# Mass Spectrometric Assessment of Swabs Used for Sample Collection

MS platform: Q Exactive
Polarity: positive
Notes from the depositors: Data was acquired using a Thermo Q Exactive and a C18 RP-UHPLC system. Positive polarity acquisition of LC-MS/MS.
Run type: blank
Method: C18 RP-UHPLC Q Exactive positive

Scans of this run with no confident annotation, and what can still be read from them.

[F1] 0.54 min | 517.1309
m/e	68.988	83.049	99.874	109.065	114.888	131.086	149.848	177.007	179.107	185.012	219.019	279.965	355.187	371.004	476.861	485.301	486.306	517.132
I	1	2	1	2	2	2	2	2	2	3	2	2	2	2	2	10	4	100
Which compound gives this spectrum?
Fragments with one fitting formula: 131.086 C10H11+, 109.065 C7H9O+, 83.049 C5H7O+.

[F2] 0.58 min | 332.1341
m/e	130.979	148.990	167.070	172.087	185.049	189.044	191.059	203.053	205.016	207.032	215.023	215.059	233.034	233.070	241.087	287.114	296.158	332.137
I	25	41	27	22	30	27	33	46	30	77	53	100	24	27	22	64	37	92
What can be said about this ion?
Precursor loses HCl to 296.158, CH3NO to 287.114. Fragments with one fitting formula: 172.087 C10H10N3+.

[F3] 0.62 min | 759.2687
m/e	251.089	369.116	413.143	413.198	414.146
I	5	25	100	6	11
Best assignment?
Candidate ion formulas, none certain: C38H47O14S+ (score 0.11, explains 93%).

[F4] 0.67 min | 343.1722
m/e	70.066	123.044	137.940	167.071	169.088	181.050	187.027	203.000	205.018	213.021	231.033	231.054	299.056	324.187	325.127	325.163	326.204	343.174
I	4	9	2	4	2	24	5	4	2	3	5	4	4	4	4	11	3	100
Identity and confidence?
Precursor loses H2O to 325.163. Fragments with one fitting formula: 123.044 C7H7O2+, 70.066 C4H8N+. Often a marker: 70.066 (proline immonium); isomers are possible.

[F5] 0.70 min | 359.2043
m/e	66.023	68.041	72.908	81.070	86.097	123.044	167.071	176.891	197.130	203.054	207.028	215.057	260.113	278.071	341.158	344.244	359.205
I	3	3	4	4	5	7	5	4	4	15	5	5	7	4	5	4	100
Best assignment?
Fragments with one fitting formula: 123.044 C7H7O2+, 86.097 C5H12N+, 81.070 C6H9+. Often a marker: 86.097 (leucine or isoleucine immonium); isomers are possible.

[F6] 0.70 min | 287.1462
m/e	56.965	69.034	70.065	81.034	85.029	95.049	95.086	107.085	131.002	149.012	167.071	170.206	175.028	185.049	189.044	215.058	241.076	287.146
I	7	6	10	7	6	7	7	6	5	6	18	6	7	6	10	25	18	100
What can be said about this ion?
Fragments with one fitting formula: 107.085 C8H11+, 95.086 C7H11+, 95.049 C6H7O+, 85.029 C4H5O2+, 81.034 C5H5O+, 70.065 C4H8N+, 69.034 C4H5O+. Often a marker: 70.065 (proline immonium); isomers are possible.

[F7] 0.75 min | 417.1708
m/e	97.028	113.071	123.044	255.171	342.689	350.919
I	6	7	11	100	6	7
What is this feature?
Candidate ion formulas, none certain: C14H29N2O12+ (score 0.51, explains 78%). If C14H29N2O12+: fragments: 123.044 C7H7O2+, 113.071 C5H9N2O+, 97.028 C5H5O2+.

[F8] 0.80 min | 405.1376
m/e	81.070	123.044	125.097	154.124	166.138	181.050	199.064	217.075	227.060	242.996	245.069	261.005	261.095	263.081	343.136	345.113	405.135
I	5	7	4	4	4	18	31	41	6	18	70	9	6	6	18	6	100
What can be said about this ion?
Fragments with one fitting formula: 123.044 C7H7O2+, 81.070 C6H9+.

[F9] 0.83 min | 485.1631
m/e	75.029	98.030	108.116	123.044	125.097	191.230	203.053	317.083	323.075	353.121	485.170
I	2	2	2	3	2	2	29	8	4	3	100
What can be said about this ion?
Fragments with one fitting formula: 123.044 C7H7O2+.

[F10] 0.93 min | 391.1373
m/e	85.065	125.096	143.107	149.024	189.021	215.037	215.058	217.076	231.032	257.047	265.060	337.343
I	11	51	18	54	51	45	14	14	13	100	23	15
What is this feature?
Fragments with one fitting formula: 143.107 C8H15O2+, 85.065 C5H9O+.

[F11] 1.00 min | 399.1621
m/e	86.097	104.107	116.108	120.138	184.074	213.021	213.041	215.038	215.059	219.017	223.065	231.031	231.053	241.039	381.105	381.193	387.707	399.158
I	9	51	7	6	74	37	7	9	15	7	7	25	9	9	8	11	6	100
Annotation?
Fragments with one fitting formula: 104.107 C5H14NO+, 86.097 C5H12N+. Often a marker: 104.107 (choline); isomers are possible.

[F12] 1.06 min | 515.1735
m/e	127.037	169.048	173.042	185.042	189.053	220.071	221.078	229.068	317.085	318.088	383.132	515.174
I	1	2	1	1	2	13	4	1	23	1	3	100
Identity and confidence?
Ion C21H32NaO13+, likely [M+Na]+ of C21H32O13; structure open. Class: Organooxygen compounds. (p = 0.82).
Peak formulas, by exact mass: 127.037 = C4H8NaO3+ | 169.048 = C6H10NaO4+ | 173.042 = C5H10NaO5+ | 189.053 = C9H10NaO3+ | 220.071 = C10H13NaO4+• | 221.078 = C10H14NaO4+ | 229.068 = C8H14NaO6+ | 317.085 = C11H18NaO9+ | 383.132 = C16H24NaO9+ | 515.174 = C21H32NaO13+ (precursor)

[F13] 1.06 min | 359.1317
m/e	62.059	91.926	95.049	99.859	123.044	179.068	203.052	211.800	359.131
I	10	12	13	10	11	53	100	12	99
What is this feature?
Precursor loses C6H12O6 to 179.068. Fragments with one fitting formula: 123.044 C7H7O2+, 95.049 C6H7O+. Candidate ion formulas, none certain: C14H24NaO9+ (score 0.11, explains 65%).

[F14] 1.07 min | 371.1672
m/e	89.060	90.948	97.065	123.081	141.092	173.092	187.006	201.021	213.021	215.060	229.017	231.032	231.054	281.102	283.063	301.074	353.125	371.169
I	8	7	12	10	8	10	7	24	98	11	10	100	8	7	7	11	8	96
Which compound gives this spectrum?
Fragments with one fitting formula: 173.092 C7H13N2O3+, 141.092 C8H13O2+, 97.065 C6H9O+, 89.060 C4H9O2+.

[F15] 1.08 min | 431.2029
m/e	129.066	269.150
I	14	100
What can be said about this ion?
Precursor loses C6H10O5 to 269.150. Fragments with one fitting formula: 129.066 C5H9N2O2+. Candidate ion formulas, none certain: C19H31N2O9+ (score 0.18, explains 85%).

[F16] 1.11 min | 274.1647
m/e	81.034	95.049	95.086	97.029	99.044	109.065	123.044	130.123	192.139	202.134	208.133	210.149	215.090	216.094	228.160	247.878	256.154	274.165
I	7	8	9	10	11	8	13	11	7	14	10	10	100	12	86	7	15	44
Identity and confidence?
Composition C13H24NO5+; not identified further. (p = 0.99).
Peak formulas, by exact mass: 81.034 = C5H5O+ | 95.049 = C6H7O+ | 95.086 = C7H11+ | 97.029 = C5H5O2+ | 99.044 = C5H7O2+ | 109.065 = C7H9O+ | 123.044 = C7H7O2+ | 130.123 = C7H16NO+ | 192.139 = C12H18NO+ (CH6O4 lost) | 208.133 = C12H18NO2+ (CH6O3 lost) | 210.149 = C12H20NO2+ (CH2O2 + H2O lost) | 228.160 = C12H22NO3+ (CH2O2 lost) | 256.154 = C13H22NO4+ (H2O lost) | 274.165 = C13H24NO5+ (precursor)

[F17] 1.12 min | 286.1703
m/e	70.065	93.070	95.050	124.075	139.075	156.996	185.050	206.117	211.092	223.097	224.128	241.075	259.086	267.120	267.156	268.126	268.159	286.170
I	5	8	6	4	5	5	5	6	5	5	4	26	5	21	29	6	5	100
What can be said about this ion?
Fragments with one fitting formula: 95.050 C6H7O+, 70.065 C4H8N+. Often a marker: 70.065 (proline immonium); isomers are possible.

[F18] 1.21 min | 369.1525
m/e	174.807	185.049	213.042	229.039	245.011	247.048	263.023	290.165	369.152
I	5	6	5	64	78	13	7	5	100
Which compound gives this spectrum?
Best ion formula, uncertain: C16H26NaO8+. Another ion of the same compound would help confirm this.

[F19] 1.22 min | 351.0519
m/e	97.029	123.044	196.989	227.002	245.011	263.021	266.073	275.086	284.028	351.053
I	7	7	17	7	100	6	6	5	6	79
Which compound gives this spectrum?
Fragments with one fitting formula: 123.044 C7H7O2+, 97.029 C5H5O2+.

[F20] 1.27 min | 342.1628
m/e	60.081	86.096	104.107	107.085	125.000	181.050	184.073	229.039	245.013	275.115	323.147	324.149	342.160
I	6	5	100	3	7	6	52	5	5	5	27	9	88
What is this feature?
Fragments with one fitting formula: 104.107 C5H14NO+, 86.096 C5H12N+, 60.081 C3H10N+. Often a marker: 104.107 (choline); isomers are possible.

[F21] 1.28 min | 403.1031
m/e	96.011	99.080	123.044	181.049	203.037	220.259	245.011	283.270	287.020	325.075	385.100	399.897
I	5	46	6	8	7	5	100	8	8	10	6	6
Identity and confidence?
Fragments with one fitting formula: 123.044 C7H7O2+, 99.080 C6H11O+. Candidate ion formulas, none certain: C15H24NaO9S+ (score 0.19, explains 72%).

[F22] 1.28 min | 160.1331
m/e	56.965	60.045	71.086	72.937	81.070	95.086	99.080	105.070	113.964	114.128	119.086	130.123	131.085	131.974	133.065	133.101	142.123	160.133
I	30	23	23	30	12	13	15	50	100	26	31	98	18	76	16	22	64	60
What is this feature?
Best ion formula, uncertain: C8H18NO2+. This spectrum alone may not be enough to confirm it. Some main peaks are unassigned, so the spectrum may be mixed.

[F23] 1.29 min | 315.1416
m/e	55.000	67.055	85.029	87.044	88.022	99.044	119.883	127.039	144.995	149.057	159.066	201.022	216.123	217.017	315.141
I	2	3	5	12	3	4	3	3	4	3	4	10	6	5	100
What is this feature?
Best ion formula, uncertain: C13H24NaO7+. Another ion of the same compound would help confirm this.

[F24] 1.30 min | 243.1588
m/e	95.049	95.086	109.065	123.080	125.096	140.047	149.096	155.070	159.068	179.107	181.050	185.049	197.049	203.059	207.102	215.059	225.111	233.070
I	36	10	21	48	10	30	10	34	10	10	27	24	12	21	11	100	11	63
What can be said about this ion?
Ion C13H23O4+, likely [M+H]+ of C13H22O4; structure open.

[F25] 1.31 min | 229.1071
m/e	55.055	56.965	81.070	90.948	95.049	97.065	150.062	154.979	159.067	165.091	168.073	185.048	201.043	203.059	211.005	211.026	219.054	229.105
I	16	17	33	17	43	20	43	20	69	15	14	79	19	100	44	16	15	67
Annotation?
Best ion formula, uncertain: C11H17O5+. Another ion of the same compound would help confirm this.
